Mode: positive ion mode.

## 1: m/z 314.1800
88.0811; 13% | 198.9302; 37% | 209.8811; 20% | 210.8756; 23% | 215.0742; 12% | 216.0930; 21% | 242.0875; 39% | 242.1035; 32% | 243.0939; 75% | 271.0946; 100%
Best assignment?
No annotation. It comes off at 3.4 min.

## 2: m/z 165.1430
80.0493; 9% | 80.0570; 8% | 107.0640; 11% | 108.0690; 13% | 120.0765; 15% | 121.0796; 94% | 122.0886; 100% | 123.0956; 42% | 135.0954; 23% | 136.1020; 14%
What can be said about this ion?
Losses from the precursor: C3H6 to 123.0956. It comes off at 2.3 min.

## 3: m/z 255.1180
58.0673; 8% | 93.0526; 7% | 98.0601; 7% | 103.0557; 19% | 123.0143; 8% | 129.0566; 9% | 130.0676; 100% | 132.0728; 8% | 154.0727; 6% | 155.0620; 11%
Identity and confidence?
By mass alone: 103.0557 C8H7+. It comes off at 1.3 min.

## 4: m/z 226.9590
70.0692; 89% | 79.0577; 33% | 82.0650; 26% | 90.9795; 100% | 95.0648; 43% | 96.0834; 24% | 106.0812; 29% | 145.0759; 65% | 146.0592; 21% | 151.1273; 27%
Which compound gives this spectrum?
Unassigned. It comes off at 0.7 min.

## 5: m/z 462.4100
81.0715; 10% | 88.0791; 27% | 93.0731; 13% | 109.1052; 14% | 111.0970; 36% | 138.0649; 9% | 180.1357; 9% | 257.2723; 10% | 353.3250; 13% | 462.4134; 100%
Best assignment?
Unknown. It comes off at 1.8 min.

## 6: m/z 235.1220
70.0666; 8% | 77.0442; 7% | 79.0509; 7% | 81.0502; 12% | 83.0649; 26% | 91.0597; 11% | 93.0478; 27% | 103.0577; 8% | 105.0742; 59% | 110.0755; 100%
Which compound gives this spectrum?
Tentative composition C11H15N4O2+. A better scan would help confirm this. Much of the strong signal is not assigned to this ion. It comes off at 1.7 min.

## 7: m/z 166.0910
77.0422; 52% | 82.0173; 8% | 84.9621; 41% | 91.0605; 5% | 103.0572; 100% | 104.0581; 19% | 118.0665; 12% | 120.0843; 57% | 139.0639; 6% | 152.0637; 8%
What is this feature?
Losses from the precursor: CH2O2 to 120.0843. It comes off at 3.4 min.

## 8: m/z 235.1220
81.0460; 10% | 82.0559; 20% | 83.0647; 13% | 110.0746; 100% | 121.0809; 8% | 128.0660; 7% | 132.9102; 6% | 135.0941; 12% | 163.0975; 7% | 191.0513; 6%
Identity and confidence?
By mass alone: 81.0460 C4H5N2+. It comes off at 2.4 min.

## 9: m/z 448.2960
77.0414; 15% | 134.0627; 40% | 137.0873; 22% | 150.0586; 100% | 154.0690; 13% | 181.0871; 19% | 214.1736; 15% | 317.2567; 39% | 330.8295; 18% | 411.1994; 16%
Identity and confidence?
Not annotated. It comes off at 3.5 min.

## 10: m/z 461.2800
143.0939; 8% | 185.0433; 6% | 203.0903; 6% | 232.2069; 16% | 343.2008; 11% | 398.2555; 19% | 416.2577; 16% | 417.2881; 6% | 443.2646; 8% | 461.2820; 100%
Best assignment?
Losses from the precursor: CO2 to 417.2881, CH3NO to 416.2577. By mass alone: 143.0939 C5H11N4O+. It comes off at 2.7 min.

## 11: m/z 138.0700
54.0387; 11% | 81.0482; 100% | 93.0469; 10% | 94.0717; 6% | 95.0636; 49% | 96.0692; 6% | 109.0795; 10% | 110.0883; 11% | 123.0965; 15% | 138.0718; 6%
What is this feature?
Losses from the precursor: HNCO to 95.0636, CH3NO to 93.0469. It comes off at 0.7 min.

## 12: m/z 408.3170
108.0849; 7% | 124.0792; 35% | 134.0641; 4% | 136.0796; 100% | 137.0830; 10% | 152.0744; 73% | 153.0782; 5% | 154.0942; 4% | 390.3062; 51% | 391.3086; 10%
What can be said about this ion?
Tentative formulas, best first: C21H46NO4S+ 0.35. Losses from the precursor: H2O to 390.3062. It comes off at 5.1 min.

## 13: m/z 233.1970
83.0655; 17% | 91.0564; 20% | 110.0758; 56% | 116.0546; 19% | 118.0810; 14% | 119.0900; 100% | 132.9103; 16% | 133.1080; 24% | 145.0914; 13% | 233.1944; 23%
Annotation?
No annotation. It comes off at 3.5 min.

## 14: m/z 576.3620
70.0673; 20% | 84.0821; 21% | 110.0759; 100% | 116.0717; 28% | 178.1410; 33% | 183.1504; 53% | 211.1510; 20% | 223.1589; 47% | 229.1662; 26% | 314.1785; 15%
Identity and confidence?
By mass alone: 116.0717 C5H10NO2+, 84.0821 C5H10N+. Often a marker: 84.0821 (lysine or pipecolate immonium); isomers are possible. It comes off at 0.6 min.

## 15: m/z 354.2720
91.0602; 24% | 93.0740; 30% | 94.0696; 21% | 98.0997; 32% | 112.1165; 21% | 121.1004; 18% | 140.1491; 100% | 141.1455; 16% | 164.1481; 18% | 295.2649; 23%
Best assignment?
Unassigned. It comes off at 4.4 min.

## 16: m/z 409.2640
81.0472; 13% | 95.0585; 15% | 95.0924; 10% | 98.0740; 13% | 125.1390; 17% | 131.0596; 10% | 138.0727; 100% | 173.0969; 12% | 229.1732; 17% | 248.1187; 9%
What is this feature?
No confident match or formula. It comes off at 3.2 min.

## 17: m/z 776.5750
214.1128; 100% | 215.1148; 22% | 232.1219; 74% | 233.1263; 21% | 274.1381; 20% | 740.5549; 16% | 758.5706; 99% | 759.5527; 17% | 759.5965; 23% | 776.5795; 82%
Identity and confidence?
Losses from the precursor: 2 H2O to 740.5549. It comes off at 3.6 min.

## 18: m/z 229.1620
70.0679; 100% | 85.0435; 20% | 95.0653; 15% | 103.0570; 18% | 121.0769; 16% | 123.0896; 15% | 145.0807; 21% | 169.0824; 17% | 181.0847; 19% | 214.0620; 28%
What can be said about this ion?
Unassigned. It comes off at 0.8 min.

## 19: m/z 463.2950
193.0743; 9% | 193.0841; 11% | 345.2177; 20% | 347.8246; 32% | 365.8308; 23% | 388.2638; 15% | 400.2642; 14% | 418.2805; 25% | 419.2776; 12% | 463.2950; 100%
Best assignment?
Unknown. It comes off at 3.0 min.

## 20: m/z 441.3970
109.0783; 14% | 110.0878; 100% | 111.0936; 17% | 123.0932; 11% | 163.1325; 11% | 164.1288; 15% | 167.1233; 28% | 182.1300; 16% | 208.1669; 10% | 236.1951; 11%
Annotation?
By mass alone: 164.1288 C7H18NO3+, 123.0932 C7H11N2+. It comes off at 2.3 min.

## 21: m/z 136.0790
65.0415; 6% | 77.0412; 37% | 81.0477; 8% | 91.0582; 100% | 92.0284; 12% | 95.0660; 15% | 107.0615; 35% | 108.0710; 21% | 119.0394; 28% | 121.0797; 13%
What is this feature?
Losses from the precursor: CH3NO to 91.0582. It comes off at 0.9 min.

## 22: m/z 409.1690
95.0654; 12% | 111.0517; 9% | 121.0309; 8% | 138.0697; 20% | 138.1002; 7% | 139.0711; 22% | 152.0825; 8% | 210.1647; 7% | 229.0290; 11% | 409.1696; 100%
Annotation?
By mass alone: 152.0825 C7H10N3O+. It comes off at 2.6 min.

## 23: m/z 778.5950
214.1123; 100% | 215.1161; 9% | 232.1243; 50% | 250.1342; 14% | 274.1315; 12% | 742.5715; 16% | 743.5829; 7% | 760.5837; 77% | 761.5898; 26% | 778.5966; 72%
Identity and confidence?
Losses from the precursor: H2O to 760.5837, 2 H2O to 742.5715. It comes off at 4.0 min.

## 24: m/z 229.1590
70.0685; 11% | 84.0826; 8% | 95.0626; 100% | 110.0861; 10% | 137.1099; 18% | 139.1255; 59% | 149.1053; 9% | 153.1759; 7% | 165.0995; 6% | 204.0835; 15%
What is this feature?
Unassigned. It comes off at 0.6 min.

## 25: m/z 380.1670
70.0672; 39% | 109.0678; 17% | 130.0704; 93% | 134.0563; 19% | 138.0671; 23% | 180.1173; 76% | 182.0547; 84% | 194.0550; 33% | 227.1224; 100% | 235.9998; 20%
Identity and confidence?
By mass alone: 138.0671 C6H8N3O+. It comes off at 1.3 min.

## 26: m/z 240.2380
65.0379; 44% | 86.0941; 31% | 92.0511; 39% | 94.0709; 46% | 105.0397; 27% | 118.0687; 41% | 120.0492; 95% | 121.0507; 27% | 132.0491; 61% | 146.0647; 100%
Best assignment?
Not annotated. It comes off at 1.5 min.

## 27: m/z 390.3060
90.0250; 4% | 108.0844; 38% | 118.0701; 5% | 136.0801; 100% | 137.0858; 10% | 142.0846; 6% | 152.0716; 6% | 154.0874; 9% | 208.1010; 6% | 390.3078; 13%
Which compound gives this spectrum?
By mass alone: 154.0874 C8H12NO2+, 152.0716 C8H10NO2+. It comes off at 5.0 min.

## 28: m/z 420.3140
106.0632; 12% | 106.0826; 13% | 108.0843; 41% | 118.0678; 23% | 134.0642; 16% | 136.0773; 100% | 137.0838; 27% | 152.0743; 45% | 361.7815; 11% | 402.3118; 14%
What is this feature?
Tentative composition C25H42NO4+. Much of the strong signal is not assigned to this ion. It comes off at 4.8 min.

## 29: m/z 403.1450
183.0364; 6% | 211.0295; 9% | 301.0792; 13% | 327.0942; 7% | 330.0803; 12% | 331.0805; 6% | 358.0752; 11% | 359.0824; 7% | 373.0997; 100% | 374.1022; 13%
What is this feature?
Probably not a sample metabolite as such: iron adduct ion, FeC17H31O7+. Estimated probability 0.67. It comes off at 2.6 min.

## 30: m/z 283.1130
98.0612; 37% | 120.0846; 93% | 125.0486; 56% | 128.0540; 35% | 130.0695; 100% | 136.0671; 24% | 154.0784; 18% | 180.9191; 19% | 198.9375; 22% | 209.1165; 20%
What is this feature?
Tentative formulas, best first: C13H19N2O3S+ 0.89. The first would be C13H18N2O3S as [M+H]+. Under C13H19N2O3S+: fragment formulas: 130.0695 C6H12NS+, 128.0540 C6H10NS+, 120.0846 C5H14NS+, 98.0612 C5H8NO+. It comes off at 1.3 min.

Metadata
Source: Burkholderia glumae
MS platform: Xevo G2 Q-Tof
Preparation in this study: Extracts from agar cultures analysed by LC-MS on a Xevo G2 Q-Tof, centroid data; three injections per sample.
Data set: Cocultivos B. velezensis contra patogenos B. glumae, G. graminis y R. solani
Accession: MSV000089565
